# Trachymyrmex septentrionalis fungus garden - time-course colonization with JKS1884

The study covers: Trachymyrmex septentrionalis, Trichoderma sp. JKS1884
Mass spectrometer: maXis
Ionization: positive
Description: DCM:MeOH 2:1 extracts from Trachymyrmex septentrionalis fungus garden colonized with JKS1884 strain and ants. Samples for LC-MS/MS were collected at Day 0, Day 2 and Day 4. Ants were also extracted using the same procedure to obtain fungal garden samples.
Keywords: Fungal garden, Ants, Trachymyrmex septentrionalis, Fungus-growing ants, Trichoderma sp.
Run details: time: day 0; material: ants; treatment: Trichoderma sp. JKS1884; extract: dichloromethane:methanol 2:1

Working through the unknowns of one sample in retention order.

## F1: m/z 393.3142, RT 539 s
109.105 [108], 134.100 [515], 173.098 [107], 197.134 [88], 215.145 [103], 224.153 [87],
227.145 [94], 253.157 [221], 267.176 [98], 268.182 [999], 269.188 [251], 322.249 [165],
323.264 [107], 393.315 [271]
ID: Tentative composition C28H41O+.

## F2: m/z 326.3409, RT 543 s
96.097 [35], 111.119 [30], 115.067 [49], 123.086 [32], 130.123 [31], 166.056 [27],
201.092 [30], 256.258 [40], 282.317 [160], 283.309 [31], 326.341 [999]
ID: Tentative composition C21H44NO+.

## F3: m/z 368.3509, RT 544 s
101.066 [27], 280.298 [24], 282.316 [999] <C19H40N+ (loss of C4H6O2)>, 283.319 [181], 284.321 [24], 308.333 [40],
312.328 [46] <C20H42NO+ (loss of C3H4O)>, 326.341 [181], 327.341 [43], 368.353 [39] <C23H46NO2+ precursor>
ID: The ion is C23H46NO2+. This scan alone may not settle the call. (p = 0.93)

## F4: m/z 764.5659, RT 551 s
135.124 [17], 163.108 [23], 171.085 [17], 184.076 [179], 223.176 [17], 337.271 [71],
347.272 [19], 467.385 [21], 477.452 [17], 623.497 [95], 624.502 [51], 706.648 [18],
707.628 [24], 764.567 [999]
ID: By mass alone: 163.108 C6H15N2O3+.

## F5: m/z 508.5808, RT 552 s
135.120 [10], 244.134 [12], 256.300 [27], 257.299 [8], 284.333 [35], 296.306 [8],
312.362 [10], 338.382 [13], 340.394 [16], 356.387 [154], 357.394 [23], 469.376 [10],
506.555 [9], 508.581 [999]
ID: Tentative composition C35H74N+. This scan alone may not settle the call.

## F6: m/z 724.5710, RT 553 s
107.093 [61], 206.191 [999] <C14H24N+>, 207.195 [229], 234.221 [393], 235.228 [82], 495.263 [77],
511.268 [73], 544.509 [232], 545.510 [120] <C40H65+>, 549.310 [78], 551.327 [66], 567.320 [112],
605.372 [83], 661.433 [57]
ID: Tentatively the lipid HexCer 36:3;O2 (C42H77NO8, [M+H]+). (p = 0.64)

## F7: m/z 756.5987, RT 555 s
95.094 [89], 184.073 [267] <C9H12O4+•>, 259.243 [251] <C19H31+>, 276.269 [999] <C19H34N+>, 277.272 [215], 294.279 [164] <C19H36NO+>,
295.286 [70], 300.289 [91], 301.291 [101] <C22H37+>, 396.344 [130], 558.520 [194] <C41H66+•>, 559.515 [152] <C40H65N+•>,
576.541 [90] <C37H70NO3+>, 617.585 [171]
ID: Likely the lipid HexCer 37:2;O3 (C43H81NO9, [M+H]+). (p = 0.75)

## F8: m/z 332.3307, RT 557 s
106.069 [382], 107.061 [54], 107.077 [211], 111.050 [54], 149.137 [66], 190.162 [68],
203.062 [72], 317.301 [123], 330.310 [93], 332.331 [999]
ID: The ion is C23H42N+. This scan alone may not settle the call.

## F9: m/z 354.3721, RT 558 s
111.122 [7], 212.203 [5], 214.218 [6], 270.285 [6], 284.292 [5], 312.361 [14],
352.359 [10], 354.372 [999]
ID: The ion is C23H48NO+. This scan alone may not settle the call.

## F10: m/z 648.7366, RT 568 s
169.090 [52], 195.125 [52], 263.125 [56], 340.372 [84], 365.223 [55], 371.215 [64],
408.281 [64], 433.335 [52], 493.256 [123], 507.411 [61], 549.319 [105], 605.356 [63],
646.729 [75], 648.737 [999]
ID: Tentative composition C45H94N+. This scan alone may not settle the call.

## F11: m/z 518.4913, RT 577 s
114.089 [40], 124.092 [61], 165.122 [73], 174.065 [44], 178.163 [63], 206.191 [999] <C14H24N+>,
207.198 [155], 232.144 [43], 234.222 [62] <C16H28N+>, 269.124 [42], 270.305 [43], 308.108 [40],
429.269 [43], 515.390 [63]
ID: C34H64NO2+; most likely C34H65NO3 as [M+H-H2O]+. No structure assigned. This scan alone may not settle the call. (p = 0.77)

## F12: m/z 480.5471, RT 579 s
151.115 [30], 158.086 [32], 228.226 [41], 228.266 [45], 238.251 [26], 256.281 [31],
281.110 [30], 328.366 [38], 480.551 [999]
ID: Tentative composition C33H70N+. This scan alone may not settle the call.

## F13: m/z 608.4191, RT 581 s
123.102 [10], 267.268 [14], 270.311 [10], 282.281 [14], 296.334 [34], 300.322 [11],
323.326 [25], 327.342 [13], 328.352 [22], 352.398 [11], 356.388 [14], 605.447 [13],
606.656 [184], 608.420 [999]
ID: Tentative composition C36H60NNaO3P+. This ion alone may not settle the call.

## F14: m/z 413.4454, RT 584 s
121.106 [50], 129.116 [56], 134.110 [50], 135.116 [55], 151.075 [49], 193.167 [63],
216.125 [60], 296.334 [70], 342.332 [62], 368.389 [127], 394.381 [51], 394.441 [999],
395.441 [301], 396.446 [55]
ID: Tentative composition C26H57N2O+. This ion alone may not settle the call. Some main peaks are unassigned, so the spectrum may be mixed.

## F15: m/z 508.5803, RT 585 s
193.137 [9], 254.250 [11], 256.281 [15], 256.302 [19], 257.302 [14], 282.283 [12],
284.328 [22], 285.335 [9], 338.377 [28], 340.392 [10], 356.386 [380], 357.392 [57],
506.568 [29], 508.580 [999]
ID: Tentative composition C35H74N+. This scan alone may not settle the call.

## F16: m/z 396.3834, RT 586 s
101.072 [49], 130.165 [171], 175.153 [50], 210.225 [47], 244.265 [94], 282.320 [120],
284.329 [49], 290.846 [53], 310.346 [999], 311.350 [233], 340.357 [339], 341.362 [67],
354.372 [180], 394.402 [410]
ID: Tentative composition C25H50NO2+. This scan alone may not settle the call.

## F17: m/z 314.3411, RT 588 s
132.084 [35], 149.099 [47], 156.184 [58], 170.198 [50], 184.212 [66], 198.223 [78] <C13H28N+>,
226.254 [118] <C15H32N+ (loss of C5H12O)>, 227.255 [53], 244.262 [38], 269.317 [42], 282.315 [999] <C19H40N+ (loss of CH4O)>, 283.314 [184],
284.322 [42], 314.346 [109] <C20H44NO+ precursor>
ID: Tentative composition C20H44NO+. This scan alone may not settle the call. (p = 0.79)

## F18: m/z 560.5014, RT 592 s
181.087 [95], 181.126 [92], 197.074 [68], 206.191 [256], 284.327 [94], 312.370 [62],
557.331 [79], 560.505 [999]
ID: Tentatively the lipid Cer 36:4;O2 (C36H65NO3, [M+H]+).

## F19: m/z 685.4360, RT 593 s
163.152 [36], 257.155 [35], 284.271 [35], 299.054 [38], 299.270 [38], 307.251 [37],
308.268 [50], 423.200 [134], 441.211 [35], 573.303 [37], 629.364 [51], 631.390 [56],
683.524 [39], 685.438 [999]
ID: The ion is C42H63NaO4P+. This ion alone may not settle the call.

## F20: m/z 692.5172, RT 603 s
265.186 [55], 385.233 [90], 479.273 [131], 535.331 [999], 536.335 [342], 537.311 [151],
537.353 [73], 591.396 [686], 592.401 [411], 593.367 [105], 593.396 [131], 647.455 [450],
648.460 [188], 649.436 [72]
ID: Candidate ion formulas, none certain: C37H75NO8P+ 0.11.

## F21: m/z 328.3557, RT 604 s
132.139 [54] <C7H18NO+>, 184.212 [80], 204.894 [50], 207.143 [59], 225.883 [44], 233.903 [59],
243.882 [50], 248.900 [48], 251.904 [45], 282.315 [999] <C19H40N+ (loss of C2H6O)>, 283.320 [349], 305.966 [50],
310.306 [44], 326.376 [283]
ID: C21H46NO+; most likely C21H45NO as [M+H]+. No structure assigned. This scan alone may not settle the call. (p = 0.84)

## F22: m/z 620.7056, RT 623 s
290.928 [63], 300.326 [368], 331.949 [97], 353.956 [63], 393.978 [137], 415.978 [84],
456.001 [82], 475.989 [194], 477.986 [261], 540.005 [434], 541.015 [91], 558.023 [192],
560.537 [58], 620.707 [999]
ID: Reads as inorganic or metal-containing ion. (p = 0.80)

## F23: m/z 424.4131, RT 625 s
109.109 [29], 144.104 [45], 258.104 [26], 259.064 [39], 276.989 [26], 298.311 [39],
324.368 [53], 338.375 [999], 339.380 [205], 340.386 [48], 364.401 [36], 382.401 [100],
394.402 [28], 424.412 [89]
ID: The ion is C27H54NO2+. This scan alone may not settle the call.

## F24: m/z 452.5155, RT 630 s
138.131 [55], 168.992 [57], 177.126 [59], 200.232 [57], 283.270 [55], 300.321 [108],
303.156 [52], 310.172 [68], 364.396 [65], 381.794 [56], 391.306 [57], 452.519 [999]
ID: Tentative composition C31H66N+. This scan alone may not settle the call.

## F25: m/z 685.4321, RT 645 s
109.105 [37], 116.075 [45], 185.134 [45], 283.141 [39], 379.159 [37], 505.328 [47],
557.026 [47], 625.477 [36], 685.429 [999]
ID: Reads as siloxane background ion. This scan alone may not settle the call. (p = 0.92)

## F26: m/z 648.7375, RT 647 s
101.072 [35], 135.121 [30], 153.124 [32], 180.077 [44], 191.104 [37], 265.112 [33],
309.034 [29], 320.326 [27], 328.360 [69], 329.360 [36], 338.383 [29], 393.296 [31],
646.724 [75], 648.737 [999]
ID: Tentative composition C45H94N+.

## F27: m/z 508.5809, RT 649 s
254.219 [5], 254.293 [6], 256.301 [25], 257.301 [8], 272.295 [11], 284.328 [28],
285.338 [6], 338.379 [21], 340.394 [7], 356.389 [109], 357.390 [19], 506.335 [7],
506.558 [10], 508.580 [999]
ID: Tentative composition C35H74N+. This scan alone may not settle the call.

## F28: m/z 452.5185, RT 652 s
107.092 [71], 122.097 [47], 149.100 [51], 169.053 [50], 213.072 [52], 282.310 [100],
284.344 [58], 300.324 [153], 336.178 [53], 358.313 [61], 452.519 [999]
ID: Tentative composition C31H66N+. This scan alone may not settle the call.

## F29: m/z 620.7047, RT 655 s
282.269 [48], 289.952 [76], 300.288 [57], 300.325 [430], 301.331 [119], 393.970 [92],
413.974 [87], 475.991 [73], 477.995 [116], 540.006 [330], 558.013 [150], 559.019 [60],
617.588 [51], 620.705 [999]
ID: Reads as inorganic or metal-containing ion. This scan alone may not settle the call. (p = 0.78)
